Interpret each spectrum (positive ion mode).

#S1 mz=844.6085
strong (>30%): 264.2245 502.5086 520.5176 659.6310 [C44H83O3+ (C2H3NO9 lost)]
medium (5-30%): 490.5071 503.5240 504.5432 521.5282 682.5935 [C41H80NO6+ (C5H6O6 lost)]
weak (<5%): 265.2296
Identity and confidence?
Probably Hex2Cer 34:1;O2, C46H87NO13, as [M+H-H2O]+. This scan alone may not settle the call. Estimated probability 0.71. RT 36.6 min.

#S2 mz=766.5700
strong (>30%): 184.0037 625.5414
medium (5-30%): 623.5307 624.5673 [C42H74NO2+ (C2H7O5P lost)] 707.4873
Identity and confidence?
Tentative composition C44H81NO7P+. Likely class: Glycerophospholipids. This scan alone may not settle the call. Estimated probability 0.85. RT 37.0 min.

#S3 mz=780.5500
strong (>30%): 184.0269 [C8H9O3P+•] 721.5072
medium (5-30%): 597.5093 [C39H67NO3+•] 639.5157
weak (<5%): 625.6462
What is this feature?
Tentative composition C44H79NO8P+. Likely class: Glycerophospholipids. This scan alone may not settle the call. Estimated probability 0.85. RT 37.7 min.

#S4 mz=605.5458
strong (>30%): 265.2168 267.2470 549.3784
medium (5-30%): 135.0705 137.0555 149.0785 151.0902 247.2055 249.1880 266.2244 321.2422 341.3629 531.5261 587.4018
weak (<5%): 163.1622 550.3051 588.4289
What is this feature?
Composition C39H73O4+; not identified further. This scan alone may not settle the call. RT 37.8 min.

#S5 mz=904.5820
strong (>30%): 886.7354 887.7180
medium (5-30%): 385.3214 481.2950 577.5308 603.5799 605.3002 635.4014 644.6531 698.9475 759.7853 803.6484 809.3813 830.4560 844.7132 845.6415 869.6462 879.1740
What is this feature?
Tentative composition C47H87NO13P+. This scan alone may not settle the call. Much of the strong signal is not assigned to this ion. RT 37.8 min.

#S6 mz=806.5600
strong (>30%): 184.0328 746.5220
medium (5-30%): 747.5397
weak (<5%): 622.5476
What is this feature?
Tentative composition C46H81NO8P+. This scan alone may not settle the call. RT 38.3 min.

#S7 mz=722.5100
strong (>30%): 359.2681 [C20H40O3P+] 362.2298 [C21H32NO4+] 364.2171
medium (5-30%): 184.0179 361.2428 598.5143 [C39H68NO3+ (C2H5O4P lost)] 704.5347
weak (<5%): 185.0166 364.8264
What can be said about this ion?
Composition C41H73NO7P+; not identified further. Likely class: Glycerophospholipids. This scan alone may not settle the call. Estimated probability 0.97. RT 38.7 min.

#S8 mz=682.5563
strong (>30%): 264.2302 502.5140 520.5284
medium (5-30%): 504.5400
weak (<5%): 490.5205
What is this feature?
Reads as inorganic or metal-containing ion. Estimated probability 0.80. RT 38.8 min.

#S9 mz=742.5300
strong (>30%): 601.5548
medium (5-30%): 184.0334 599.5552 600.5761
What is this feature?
Tentative composition C39H78NNaO8P+. This scan alone may not settle the call. RT 39.6 min.

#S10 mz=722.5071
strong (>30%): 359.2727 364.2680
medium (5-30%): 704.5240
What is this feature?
Tentative composition C41H73NO7P+. RT 39.8 min.

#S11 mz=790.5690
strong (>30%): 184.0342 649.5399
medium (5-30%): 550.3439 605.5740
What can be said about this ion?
Tentative composition C46H81NO7P+. This scan alone may not settle the call. Much of the strong signal is not assigned to this ion. RT 39.9 min.

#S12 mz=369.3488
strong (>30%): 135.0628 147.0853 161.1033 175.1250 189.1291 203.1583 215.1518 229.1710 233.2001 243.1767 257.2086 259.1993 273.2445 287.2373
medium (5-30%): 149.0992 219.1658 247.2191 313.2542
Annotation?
Tentative composition C27H45+. This scan alone may not settle the call. Much of the strong signal is not assigned to this ion. RT 40.1 min.

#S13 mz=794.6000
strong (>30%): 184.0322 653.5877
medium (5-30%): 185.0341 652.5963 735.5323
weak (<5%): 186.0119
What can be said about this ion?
Composition C46H85NO7P+; not identified further. This scan alone may not settle the call. RT 40.5 min.

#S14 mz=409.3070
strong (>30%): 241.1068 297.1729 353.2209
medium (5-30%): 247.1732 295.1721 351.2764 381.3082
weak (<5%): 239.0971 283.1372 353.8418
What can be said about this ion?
Tentative composition C28H41O2+. This scan alone may not settle the call. Much of the strong signal is not assigned to this ion. RT 40.7 min.

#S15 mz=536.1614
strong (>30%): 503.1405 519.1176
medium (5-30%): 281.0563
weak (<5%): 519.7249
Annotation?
Reads as siloxane background ion. This scan alone may not settle the call. Estimated probability 0.93. RT 40.9 min.

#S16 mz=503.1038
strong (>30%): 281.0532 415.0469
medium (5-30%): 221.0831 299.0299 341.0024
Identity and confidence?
Reads as siloxane background ion. Estimated probability 0.95. RT 41.3 min.

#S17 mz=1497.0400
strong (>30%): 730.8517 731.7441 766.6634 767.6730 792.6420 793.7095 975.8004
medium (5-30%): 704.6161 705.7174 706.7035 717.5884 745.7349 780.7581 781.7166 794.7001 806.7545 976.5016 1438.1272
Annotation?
Tentative composition C83H152NO17P2+. This scan alone may not settle the call. Much of the strong signal is not assigned to this ion. RT 41.4 min.

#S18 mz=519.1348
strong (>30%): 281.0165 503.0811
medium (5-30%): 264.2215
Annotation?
Reads as siloxane background ion. This scan alone may not settle the call. Estimated probability 0.93. RT 41.4 min.

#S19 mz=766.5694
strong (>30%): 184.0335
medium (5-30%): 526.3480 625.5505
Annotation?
Tentative composition C44H81NO7P+. This scan alone may not settle the call. Much of the strong signal is not assigned to this ion. RT 41.4 min.

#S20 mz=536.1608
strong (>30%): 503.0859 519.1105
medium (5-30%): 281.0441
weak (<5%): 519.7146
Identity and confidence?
Reads as siloxane background ion. This scan alone may not settle the call. Estimated probability 0.93. RT 41.9 min.

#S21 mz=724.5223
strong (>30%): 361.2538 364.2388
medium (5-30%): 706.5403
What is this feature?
Tentative composition C41H75NO7P+. Likely class: Glycerophospholipids. This scan alone may not settle the call. Estimated probability 0.81. RT 42.1 min.

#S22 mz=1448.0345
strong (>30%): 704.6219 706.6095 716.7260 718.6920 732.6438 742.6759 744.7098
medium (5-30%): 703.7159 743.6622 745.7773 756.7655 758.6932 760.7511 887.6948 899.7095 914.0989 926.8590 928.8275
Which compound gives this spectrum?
Tentative composition C82H149N2O14P2+. Another ion of the same compound would help confirm this. Much of the strong signal is not assigned to this ion. RT 42.7 min.

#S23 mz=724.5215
strong (>30%): 361.2656 364.2224 [C17H35NO5P+]
medium (5-30%): 706.5118 [C41H73NO6P+ (H2O lost)]
weak (<5%): 364.8283
Identity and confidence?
Tentatively the lipid PE 36:3 (C41H76NO8P, [M+H-H2O]+). This scan alone may not settle the call. Estimated probability 0.69. RT 43.0 min.

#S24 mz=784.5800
strong (>30%): 184.0127 724.5357 [C42H77O7P+•] 725.5049 [C41H74O8P+ (C3H9N lost)]
medium (5-30%): 600.5156 601.5375 723.5436
What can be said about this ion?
Tentative composition C44H83NO8P+. This scan alone may not settle the call. Estimated probability 0.70. RT 43.1 min.

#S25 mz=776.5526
strong (>30%): 387.3043 390.2769 [C27H36NO+]
medium (5-30%): 635.5753 758.5758
Annotation?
Tentative composition C45H79NO7P+. This scan alone may not settle the call. Estimated probability 0.84. RT 43.2 min.

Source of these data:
Source: Homo sapiens
Instrument: LTQ Orbitrap Velos
Preparation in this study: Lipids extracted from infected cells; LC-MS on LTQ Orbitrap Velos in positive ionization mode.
Strain: 2B4
Treatment: icSARS-CoV infection
Material: cells
Dose: MOI 5
Method: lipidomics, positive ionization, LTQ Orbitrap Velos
Time: 12 h post-infection
Data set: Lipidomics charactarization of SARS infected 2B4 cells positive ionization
